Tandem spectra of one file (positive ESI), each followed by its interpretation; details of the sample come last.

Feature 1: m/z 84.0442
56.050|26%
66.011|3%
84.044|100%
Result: Likely formula C4H5NO ([M+H]+, ion C4H6NO+). This scan alone may not settle the call. RT 6.4 min.
Ranked candidates for C4H5NO [M+H]+: 0.08 3-methylideneazetidin-2-one, C=C1CNC1=O; 0.04 allyl isocyanate, C=CCN=C=O; 0.03 3-ethenylaziridin-2-one, C=CC1NC1=O; 0.85 not listed
Annotated peaks: 84.044 = precursor; 66.011 = C4H2O+•; 56.050 = C3H6N+ (CO lost)

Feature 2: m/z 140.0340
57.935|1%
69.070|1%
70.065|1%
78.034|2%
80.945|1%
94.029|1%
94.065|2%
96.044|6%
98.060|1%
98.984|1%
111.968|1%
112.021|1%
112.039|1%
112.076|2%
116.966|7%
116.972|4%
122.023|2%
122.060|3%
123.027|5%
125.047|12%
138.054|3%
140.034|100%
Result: Likely formula C6H5NO3 ([M+H]+, ion C6H6NO3+). RT 6.9 min.

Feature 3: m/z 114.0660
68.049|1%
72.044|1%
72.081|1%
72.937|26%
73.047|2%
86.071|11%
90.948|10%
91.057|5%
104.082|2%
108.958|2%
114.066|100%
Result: Ion formula C4H8N3O+; adduct and structure open. Possibly formed in the source. RT 7.0 min.

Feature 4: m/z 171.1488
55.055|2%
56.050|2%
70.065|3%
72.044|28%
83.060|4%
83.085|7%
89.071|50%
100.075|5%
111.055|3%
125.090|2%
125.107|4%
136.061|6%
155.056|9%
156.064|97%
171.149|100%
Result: Ion formula C9H19N2O+; adduct and structure open. RT 6.4 min.

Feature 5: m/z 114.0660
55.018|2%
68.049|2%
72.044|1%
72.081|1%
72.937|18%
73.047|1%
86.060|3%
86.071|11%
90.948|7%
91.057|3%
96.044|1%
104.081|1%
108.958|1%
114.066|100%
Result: Best ion formula, uncertain: C4H8N3O+. The call may need more than this one scan. RT 6.4 min.

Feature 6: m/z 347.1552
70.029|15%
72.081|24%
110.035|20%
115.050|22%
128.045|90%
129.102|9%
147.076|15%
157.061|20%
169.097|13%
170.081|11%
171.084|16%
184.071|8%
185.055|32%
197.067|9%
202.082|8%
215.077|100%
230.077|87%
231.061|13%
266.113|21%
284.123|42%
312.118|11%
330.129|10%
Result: [M+H]+ of C13H22N4O7; a weak lead is Asp-Asn-Val, CC(C)C(NC(=O)C(CC(N)=O)NC(=O)C(N)CC(=O)O)C(=O)O or something close to it. RT 6.5 min.
Ranked candidates for C13H22N4O7 [M+H]+: 0.16 Asp-Asn-Val, CC(C)C(NC(=O)C(CC(N)=O)NC(=O)C(N)CC(=O)O)C(=O)O; 0.05 Asn-Asp-Val, CC(C)C(NC(=O)C(CC(=O)O)NC(=O)C(N)CC(N)=O)C(=O)O; 0.79 not listed
Annotated peaks: 330.129 = C13H20N3O7+ (NH3 lost); 312.118 = C13H18N3O6+ (H2O + NH3 lost); 284.123 = C12H18N3O5+ (CH5NO2 lost); 266.113 = C12H16N3O4+ (CH7NO3 lost); 231.061 = C8H11N2O6+; 230.077 = C8H12N3O5+; 215.077 = C7H11N4O4+; 202.082 = C7H12N3O4+; 197.067 = C7H9N4O3+; 185.055 = C7H9N2O4+; 184.071 = C7H10N3O3+; 170.081 = C8H12NO3+; 169.097 = C8H13N2O2+; 157.061 = C6H9N2O3+; 147.076 = C5H11N2O3+; 129.102 = C6H13N2O+; 128.045 = C4H6N3O2+; 115.050 = C4H7N2O2+; 110.035 = C4H4N3O+; 72.081 = C4H10N+; 70.029 = C3H4NO+

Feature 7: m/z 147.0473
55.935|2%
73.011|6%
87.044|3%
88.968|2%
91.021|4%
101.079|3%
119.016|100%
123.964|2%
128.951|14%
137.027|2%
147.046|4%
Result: Best ion formula, uncertain: C6H11O2S+. RT 6.4 min.
Ranked candidates for C6H12O3S [M+H-H2O]+: 0.21 3-(2-hydroxyethylsulfanyl)-2-methylpropanoic acid, CC(CSCCO)C(=O)O; 0.03 3-ethylsulfinyl-2-methylpropanoic acid, CCS(=O)CC(C)C(=O)O; 0.76 not listed
Annotated peaks: 147.046 = precursor; 119.016 = C4H7O2S+ (C2H4 lost); 91.021 = C3H7OS+ (C3H4O lost); 73.011 = C3H5S+ (C3H6O2 lost)

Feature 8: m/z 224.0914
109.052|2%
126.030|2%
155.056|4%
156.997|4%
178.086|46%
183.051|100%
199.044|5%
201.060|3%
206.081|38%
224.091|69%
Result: Best ion formula, uncertain: C11H14NO4+. RT 6.9 min.

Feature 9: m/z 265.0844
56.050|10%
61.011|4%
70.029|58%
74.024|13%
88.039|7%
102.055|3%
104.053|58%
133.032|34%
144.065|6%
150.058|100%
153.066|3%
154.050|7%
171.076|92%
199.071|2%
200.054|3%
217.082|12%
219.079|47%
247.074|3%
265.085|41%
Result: Likely CSCCC(NC(=O)CC(N)C(=O)O)C(=O)O (C9H16N2O5S, [M+H]+). RT 6.6 min.
Ranked candidates for C9H16N2O5S [M+H]+: 0.79 CSCCC(NC(=O)CC(N)C(=O)O)C(=O)O; 0.21 not listed
Annotated peaks: 265.085 = precursor; 219.079 = C8H15N2O3S+ (CH2O2 lost); 217.082 = C8H13N2O5+ (CH4S lost); 171.076 = C7H11N2O3+ (C2H6O2S lost); 154.050 = C7H8NO3+; 150.058 = C5H12NO2S+ from *NC(CCSC)C(=O)O; 144.065 = C6H10NO3+; 133.032 = C5H9O2S+ from *C(CCSC)C(=O)O; 104.053 = C4H10NS+; 88.039 = C3H6NO2+; 74.024 = C2H4NO2+; 70.029 = C3H4NO+; 56.050 = C3H6N+

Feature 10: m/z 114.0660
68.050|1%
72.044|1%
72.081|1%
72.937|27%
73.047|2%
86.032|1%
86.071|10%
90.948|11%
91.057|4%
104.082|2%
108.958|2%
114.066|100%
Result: Ion formula C4H8N3O+; adduct and structure open. Possibly formed in the source. RT 6.6 min.

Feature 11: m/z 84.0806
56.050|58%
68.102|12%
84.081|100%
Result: Ion formula C5H10N+; adduct and structure open. This scan alone may not settle the call. RT 6.7 min.
Ranked candidates for C5H9N [M+H]+: 0.09 Pentanenitrile, CCCCC#N; 0.04 2-Methylbutyronitrile, CCC(C)C#N; 0.87 not listed
Annotated peaks: 84.081 = precursor; 56.050 = C3H6N+ (C2H4 lost)

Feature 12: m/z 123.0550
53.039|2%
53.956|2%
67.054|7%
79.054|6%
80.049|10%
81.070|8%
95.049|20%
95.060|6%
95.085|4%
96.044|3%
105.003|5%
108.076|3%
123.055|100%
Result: Likely formula C6H6N2O ([M+H]+, ion C6H7N2O+). RT 6.4 min.

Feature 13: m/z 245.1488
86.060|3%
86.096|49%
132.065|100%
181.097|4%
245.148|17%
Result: [M+H]+ of C11H20N2O4; probably CC(C)CC(N)C(=O)N1CC(O)CC1C(=O)O or a near isomer. Class: Carboxylic acids and derivatives. RT 7.1 min.
Ranked candidates for C11H20N2O4 [M+H]+: 0.70 CC(C)CC(N)C(=O)N1CC(O)CC1C(=O)O; 0.13 isoleucyl-hydroxyproline, CCC(C)C(N)C(=O)N1CC(O)CC1C(=O)O; 0.17 not listed
Annotated peaks: 245.148 = precursor; 132.065 = C5H10NO3+; 86.096 = C5H12N+

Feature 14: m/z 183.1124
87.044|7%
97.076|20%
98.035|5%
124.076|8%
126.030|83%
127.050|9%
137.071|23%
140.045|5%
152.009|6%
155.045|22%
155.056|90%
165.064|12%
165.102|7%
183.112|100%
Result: Ion formula C9H15N2O2+; adduct and structure open. This scan alone may not settle the call. RT 6.9 min.

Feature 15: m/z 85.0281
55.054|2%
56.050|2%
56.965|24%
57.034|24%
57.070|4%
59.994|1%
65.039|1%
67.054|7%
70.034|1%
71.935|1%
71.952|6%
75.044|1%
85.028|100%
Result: Likely formula C4H4O2 ([M+H]+, ion C4H5O2+). RT 6.8 min.

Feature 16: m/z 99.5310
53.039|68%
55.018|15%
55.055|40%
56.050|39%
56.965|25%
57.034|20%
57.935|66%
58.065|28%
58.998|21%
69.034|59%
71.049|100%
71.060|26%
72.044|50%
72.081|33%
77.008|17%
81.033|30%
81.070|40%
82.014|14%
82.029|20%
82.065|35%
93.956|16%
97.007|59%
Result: Unknown. RT 6.4 min.

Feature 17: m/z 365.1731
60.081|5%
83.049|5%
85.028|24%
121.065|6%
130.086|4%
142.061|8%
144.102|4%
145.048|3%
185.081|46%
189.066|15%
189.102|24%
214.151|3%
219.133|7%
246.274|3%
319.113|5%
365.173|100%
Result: Best ion formula, uncertain: C15H29N2O6S+. This scan alone may not settle the call. RT 6.8 min.
Annotated peaks: 365.173 = precursor; 219.133 = C9H19N2O4+; 189.102 = C11H13N2O+; 189.066 = C10H9N2O2+; 185.081 = C9H13O4+; 144.102 = C7H14NO2+; 130.086 = C6H12NO2+; 121.065 = C8H9O+; 85.028 = C4H5O2+; 83.049 = C5H7O+; 60.081 = C3H10N+

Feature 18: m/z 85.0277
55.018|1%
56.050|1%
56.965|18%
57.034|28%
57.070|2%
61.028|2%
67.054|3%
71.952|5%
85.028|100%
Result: Likely formula C4H4O2 ([M+H]+, ion C4H5O2+). RT 6.7 min.
Annotated peaks: 85.028 = precursor; 57.034 = C3H5O+ (CO lost)

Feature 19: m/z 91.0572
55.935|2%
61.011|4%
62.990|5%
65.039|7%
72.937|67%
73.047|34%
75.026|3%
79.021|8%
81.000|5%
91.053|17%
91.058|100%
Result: Precursor loses H2O to 73.047. RT 6.4 min.

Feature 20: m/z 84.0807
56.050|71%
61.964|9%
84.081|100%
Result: Likely formula C5H9N ([M+H]+, ion C5H10N+). This scan alone may not settle the call. RT 7.0 min.
Ranked candidates for C5H9N [M+H]+: 0.14 2-Methylbutyronitrile, CCC(C)C#N; 0.04 1-methyl-1-azaspiro[2.2]pentane, CN1CC12CC2; 0.03 N-ethylcyclopropen-1-amine, CCNC1=CC1; 0.79 not listed
Annotated peaks: 84.081 = precursor; 56.050 = C3H6N+ (C2H4 lost)

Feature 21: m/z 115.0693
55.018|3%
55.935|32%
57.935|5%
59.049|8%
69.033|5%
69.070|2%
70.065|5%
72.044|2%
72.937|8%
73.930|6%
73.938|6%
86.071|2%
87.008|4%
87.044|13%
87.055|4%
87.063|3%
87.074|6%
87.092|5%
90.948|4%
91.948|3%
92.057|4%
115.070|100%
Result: Precursor loses CO to 87.074. RT 6.4 min.

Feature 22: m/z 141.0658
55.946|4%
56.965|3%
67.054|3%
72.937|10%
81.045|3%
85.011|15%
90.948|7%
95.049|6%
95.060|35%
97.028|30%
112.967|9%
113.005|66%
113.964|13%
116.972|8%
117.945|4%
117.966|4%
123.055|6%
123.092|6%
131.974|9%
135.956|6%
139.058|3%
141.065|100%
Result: Likely formula C6H8N2O2 ([M+H]+, ion C6H9N2O2+). RT 6.4 min.

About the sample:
Organism or sample type: Homo sapiens
Material: urine
Treatment: smokers
Method: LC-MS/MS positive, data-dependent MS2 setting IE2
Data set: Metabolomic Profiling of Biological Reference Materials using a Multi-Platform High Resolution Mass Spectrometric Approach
Tags: Metabolomics, Biofluid
